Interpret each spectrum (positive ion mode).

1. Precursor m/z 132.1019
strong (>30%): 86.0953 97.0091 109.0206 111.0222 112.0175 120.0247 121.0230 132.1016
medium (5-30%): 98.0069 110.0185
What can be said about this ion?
Tentatively Leucine, CC(C)CC(N)C(=O)O or a related isomer (C6H13NO2, [M+H]+). Some main peaks are unassigned, so the spectrum may be mixed. It comes off at 13.8 min.

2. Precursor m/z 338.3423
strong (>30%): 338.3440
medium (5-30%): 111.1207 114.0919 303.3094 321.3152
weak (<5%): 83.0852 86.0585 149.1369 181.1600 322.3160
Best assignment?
Probably FA 22:1 amide, C22H43NO, as [M+H]+. It comes off at 11.3 min.

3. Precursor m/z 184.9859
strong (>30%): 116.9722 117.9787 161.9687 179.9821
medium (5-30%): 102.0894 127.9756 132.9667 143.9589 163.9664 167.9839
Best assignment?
Likely inorganic or metal-containing ion. (p = 0.80). It comes off at 13.8 min.

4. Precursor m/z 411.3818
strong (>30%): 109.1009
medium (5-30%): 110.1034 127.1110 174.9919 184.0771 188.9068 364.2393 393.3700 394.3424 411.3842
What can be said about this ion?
The ion is C26H51O3+. A better scan would help confirm this. (p = 0.95). It comes off at 11.4 min.
Annotated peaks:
- 411.3842 C26H51O3+ (precursor)
- 393.3700 C26H49O2+ (H2O lost)
- 127.1110 C8H15O+
- 109.1009 C8H13+

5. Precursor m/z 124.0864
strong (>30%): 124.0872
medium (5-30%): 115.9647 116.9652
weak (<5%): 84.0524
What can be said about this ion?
Tentative composition C6H10N3+. A better scan would help confirm this. It comes off at 11.4 min.

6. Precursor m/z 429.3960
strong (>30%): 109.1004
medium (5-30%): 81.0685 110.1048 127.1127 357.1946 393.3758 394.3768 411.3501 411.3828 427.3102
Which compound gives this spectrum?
Tentative composition C26H53O4+. A better scan would help confirm this. (p = 0.82). It comes off at 11.4 min.
Annotated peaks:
- 411.3828 C26H51O3+ (H2O lost)
- 127.1127 C8H15O+
- 109.1004 C8H13+
- 81.0685 C6H9+

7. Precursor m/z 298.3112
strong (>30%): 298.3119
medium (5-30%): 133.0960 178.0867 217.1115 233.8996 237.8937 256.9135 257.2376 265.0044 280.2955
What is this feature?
Tentative composition C19H40NO+. A better scan would help confirm this. It comes off at 11.7 min.

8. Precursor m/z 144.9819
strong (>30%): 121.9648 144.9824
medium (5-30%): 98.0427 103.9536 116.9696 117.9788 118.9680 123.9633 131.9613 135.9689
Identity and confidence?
Likely inorganic or metal-containing ion. A better scan would help confirm this. (p = 0.76). It comes off at 13.2 min.

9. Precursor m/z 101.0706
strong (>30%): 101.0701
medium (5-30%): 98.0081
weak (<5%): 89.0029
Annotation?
Tentative composition C4H9N2O+. A better scan would help confirm this. It comes off at 13.9 min.

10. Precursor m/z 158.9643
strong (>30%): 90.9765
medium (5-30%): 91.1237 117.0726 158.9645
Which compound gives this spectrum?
Reads as salt cluster ion (C2H2O4Na3+). A better scan would help confirm this. (p = 0.94). It comes off at 13.9 min.

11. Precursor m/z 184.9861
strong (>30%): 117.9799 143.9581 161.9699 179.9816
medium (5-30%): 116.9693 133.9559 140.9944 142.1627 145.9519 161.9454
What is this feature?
Likely inorganic or metal-containing ion. (p = 0.80). It comes off at 12.1 min.

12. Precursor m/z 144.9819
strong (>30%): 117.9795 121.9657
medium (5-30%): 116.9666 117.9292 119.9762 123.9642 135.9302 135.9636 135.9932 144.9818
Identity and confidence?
Likely inorganic or metal-containing ion. (p = 0.80). It comes off at 12.5 min.

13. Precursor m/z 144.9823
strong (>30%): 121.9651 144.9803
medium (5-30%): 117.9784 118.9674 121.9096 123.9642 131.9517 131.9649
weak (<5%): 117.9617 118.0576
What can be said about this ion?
Likely inorganic or metal-containing ion. (p = 0.80). It comes off at 13.7 min.

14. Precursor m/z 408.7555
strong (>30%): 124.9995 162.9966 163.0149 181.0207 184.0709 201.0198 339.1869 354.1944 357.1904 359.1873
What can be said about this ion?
Not annotated. It comes off at 12.3 min.

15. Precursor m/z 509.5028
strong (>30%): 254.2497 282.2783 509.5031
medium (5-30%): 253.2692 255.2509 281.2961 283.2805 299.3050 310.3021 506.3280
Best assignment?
The ion is C32H65N2O2+. A better scan would help confirm this. It comes off at 13.3 min.

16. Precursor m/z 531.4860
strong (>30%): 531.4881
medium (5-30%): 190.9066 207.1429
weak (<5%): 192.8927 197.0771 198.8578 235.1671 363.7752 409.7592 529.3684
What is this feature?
Tentative composition C32H64N2NaO2+. This ion alone may not settle the call. It comes off at 13.3 min.

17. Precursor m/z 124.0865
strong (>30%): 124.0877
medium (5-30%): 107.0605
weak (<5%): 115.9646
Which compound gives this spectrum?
C6H10N3+; most likely C6H9N3 as [M+H]+. No structure assigned. A better scan would help confirm this. (p = 0.78). It comes off at 12.0 min.
Structure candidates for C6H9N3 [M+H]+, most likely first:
- 0.28 2-amino-4,6-dimethylpyrimidine, Cc1cc(C)nc(N)n1
- 0.07 2,5-dimethylpyrimidin-4-amine, Cc1ncc(C)c(N)n1
- 0.03 benzene-1,2,4-triamine, Nc1ccc(N)c(N)c1
- 0.62 not listed
Annotated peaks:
- 124.0877 C6H10N3+ (precursor)
- 107.0605 C6H7N2+ (NH3 lost)

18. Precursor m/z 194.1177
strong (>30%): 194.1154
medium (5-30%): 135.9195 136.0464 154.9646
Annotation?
Tentative composition C11H16NO2+. It comes off at 11.6 min.

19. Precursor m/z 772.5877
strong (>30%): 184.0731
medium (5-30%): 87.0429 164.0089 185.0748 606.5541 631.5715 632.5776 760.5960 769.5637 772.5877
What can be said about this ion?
Tentative composition C43H83NO8P+. Likely class: Glycerophospholipids. (p = 0.81). It comes off at 12.4 min.
Annotated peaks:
- 772.5877 C43H83NO8P+ (precursor)
- 606.5541 C35H77NO4P+
- 184.0731 C5H15NO4P+
- 87.0429 C4H7O2+

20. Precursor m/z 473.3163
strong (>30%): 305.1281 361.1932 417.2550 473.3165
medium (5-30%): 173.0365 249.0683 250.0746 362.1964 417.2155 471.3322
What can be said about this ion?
C29H46O3P+; most likely C29H45O3P as [M+H]+. No structure assigned. Likely class: Benzene and substituted derivatives. (p = 0.85). It comes off at 11.5 min.
Structure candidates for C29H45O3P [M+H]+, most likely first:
- 0.25 CC(C)(C)c1ccc(OP(C)(=O)Oc2ccc(C(C)(C)C)cc2C(C)(C)C)c(C(C)(C)C)c1
- 0.14 bis(2,4-ditert-butylphenyl) methyl phosphite, COP(Oc1ccc(C(C)(C)C)cc1C(C)(C)C)Oc1ccc(C(C)(C)C)cc1C(C)(C)C
- 0.11 Cc1cc(C(C)(C)C)c(OP(O)Oc2ccc(C(C)(C)C)cc2C(C)(C)C)c(C(C)(C)C)c1
- 0.50 not listed
Annotated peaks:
- 473.3165 C29H46O3P+ (precursor)
- 417.2550 C25H38O3P+ (C4H8 lost)
- 361.1932 C21H30O3P+
- 305.1281 C17H22O3P+
- 173.0365 C7H10O3P+

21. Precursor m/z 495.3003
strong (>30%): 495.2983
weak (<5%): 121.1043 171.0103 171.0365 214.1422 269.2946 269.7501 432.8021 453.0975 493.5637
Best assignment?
The ion is C29H45NaO3P+. This ion alone may not settle the call. It comes off at 11.4 min.

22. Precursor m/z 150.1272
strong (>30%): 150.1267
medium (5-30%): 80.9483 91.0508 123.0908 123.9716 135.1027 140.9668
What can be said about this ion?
The ion is C10H16N+. It comes off at 13.5 min.

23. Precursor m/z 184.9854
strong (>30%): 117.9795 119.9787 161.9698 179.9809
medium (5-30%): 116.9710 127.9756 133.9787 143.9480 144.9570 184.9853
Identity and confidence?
Likely inorganic or metal-containing ion. (p = 0.80). It comes off at 12.7 min.

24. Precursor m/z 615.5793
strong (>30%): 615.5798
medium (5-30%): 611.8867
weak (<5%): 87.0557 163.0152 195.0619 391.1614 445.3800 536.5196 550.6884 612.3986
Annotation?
Tentative composition C38H76N2NaO2+. This ion alone may not settle the call. It comes off at 12.5 min.

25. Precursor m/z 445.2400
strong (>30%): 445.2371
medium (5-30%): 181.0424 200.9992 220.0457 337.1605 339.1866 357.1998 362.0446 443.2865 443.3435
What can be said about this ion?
No annotation. It comes off at 12.9 min.

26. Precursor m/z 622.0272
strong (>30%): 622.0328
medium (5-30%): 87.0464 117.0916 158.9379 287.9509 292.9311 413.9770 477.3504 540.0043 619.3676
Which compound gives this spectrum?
No confident match or formula. It comes off at 11.9 min.

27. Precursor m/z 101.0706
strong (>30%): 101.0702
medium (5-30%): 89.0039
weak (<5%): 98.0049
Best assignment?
Tentative composition C4H9N2O+. A better scan would help confirm this. It comes off at 13.4 min.

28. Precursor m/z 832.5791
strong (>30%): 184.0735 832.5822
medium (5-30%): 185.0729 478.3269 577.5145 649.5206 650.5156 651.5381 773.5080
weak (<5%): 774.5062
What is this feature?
Tentatively the lipid PC 40:7 (C48H82NO8P, [M+H]+). A better scan would help confirm this. (p = 0.61). It comes off at 11.7 min.
Annotated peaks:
- 832.5822 C48H83NO8P+ (precursor)
- 774.5062 C44H73NO8P+ (C4H10 lost)
- 773.5080 C45H74O8P+ (C3H9N lost)
- 651.5381 C43H71O4+
- 184.0735 C5H15NO4P+

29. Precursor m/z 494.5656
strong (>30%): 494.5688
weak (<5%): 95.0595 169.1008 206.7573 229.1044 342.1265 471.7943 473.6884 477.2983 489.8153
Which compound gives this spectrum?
Tentative composition C34H72N+. A better scan would help confirm this. It comes off at 12.6 min.

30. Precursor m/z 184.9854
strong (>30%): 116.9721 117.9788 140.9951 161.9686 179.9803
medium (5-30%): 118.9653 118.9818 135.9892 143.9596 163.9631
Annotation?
Likely inorganic or metal-containing ion. (p = 0.80). It comes off at 13.2 min.

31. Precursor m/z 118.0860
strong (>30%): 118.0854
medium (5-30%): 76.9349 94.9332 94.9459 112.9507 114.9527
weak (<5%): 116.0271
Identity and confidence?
Tentative composition C5H12NO2+. It comes off at 12.7 min.

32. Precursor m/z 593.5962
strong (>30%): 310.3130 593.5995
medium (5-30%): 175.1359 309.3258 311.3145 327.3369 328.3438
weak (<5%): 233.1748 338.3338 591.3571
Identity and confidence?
The ion is C38H77N2O2+. A better scan would help confirm this. It comes off at 12.8 min.

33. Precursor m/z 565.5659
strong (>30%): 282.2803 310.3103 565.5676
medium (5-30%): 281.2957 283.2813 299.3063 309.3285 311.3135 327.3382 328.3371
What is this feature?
Tentatively N-[2-(hexadecanoylamino)ethyl]octadecanamide, CCCCCCCCCCCCCCCCCC(=O)NCCNC(=O)CCCCCCCCCCCCCCC or a related isomer (C36H72N2O2, [M+H]+). Likely class: Fatty Acyls. (p = 0.56). It comes off at 13.0 min.
Structure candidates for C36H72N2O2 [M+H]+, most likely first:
- 0.56 N-[2-(hexadecanoylamino)ethyl]octadecanamide, CCCCCCCCCCCCCCCCCC(=O)NCCNC(=O)CCCCCCCCCCCCCCC
- 0.44 not listed
Annotated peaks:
- 565.5676 C36H73N2O2+ (precursor)
- 327.3382 C20H43N2O+
- 310.3103 C20H40NO+
- 299.3063 C18H39N2O+
- 282.2803 C18H36NO+
- 281.2957 C18H37N2+

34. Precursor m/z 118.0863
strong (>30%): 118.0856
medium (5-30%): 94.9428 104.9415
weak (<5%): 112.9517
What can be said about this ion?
The ion is C5H12NO2+. It comes off at 13.2 min.

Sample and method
Species: Mus musculus
MS platform: maXis
Sample metadata: a blank or control run
Study: CalTech murine model autism study
